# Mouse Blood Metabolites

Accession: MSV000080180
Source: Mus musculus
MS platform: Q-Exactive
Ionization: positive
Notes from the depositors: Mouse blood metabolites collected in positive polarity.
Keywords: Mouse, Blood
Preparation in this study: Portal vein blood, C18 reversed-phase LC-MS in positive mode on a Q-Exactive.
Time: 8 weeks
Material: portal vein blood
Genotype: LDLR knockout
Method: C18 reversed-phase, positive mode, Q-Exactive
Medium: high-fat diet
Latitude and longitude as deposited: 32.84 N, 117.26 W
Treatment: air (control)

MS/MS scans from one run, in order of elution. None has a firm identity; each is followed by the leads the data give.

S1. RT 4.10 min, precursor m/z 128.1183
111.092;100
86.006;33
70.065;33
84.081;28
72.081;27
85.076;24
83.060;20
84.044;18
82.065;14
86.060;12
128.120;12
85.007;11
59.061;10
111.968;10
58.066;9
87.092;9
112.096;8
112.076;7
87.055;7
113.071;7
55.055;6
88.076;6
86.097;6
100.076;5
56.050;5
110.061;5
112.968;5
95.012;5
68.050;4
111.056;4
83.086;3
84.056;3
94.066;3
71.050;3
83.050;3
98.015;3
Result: Mass differences fit NH3 to 111.092, C2H7N to 83.060. C6H14N3+; most likely C6H13N3 as [M+H]+. No structure assigned. (p = 0.79)

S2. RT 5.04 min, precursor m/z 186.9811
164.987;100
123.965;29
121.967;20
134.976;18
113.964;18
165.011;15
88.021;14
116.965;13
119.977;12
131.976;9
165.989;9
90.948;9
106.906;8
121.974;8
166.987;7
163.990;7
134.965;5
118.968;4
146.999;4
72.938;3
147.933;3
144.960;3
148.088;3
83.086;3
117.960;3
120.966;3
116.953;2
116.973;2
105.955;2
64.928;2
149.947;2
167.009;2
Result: Likely inorganic or metal-containing ion. (p = 0.80)

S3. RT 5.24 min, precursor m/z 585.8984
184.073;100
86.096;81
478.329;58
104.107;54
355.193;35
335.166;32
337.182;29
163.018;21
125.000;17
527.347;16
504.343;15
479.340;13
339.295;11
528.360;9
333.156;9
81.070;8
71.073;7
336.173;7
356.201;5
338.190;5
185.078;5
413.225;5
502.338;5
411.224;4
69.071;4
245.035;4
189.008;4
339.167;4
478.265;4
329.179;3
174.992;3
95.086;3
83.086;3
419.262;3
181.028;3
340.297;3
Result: Low-mass fragments fit 104.107 C5H14NO+, 86.096 C5H12N+, 81.070 C6H9+. Possible markers: 104.107 (choline). No confident formula. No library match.

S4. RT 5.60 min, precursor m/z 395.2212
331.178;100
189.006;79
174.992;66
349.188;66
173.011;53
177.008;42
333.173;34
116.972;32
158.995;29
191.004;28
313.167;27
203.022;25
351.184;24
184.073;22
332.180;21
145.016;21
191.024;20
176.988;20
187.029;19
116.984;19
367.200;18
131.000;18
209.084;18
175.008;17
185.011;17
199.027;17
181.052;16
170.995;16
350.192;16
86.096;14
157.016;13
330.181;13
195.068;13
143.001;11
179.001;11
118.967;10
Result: Low-mass fragments fit 86.096 C5H12N+. No confident formula. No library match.

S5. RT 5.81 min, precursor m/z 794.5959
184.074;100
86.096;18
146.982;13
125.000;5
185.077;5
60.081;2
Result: Fragments: 184.074 C5H15NO4P+, 125.000 C2H6O4P+, 86.096 C5H12N+. A weak lead: PC O-34:1;O3, C42H84NO10P, [M+H]+. (p = 0.67)

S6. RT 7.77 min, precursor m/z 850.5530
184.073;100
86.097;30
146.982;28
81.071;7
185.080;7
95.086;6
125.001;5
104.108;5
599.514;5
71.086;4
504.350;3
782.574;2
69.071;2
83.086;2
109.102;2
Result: Low-mass fragments fit 95.086 C7H11+, 86.097 C5H12N+, 81.071 C6H9+. No confident formula. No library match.

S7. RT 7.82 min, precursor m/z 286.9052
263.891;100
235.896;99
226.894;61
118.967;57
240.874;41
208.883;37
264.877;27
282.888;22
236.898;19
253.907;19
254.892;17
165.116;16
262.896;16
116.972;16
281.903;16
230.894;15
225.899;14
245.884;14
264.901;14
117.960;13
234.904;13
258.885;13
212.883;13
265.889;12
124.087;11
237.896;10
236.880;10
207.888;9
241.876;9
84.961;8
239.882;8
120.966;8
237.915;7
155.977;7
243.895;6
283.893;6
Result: Likely inorganic or metal-containing ion. (p = 0.80)

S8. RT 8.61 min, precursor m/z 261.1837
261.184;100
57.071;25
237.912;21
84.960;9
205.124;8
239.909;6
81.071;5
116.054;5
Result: Low-mass fragments fit 81.071 C6H9+, 57.071 C4H9+. No confident formula. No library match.
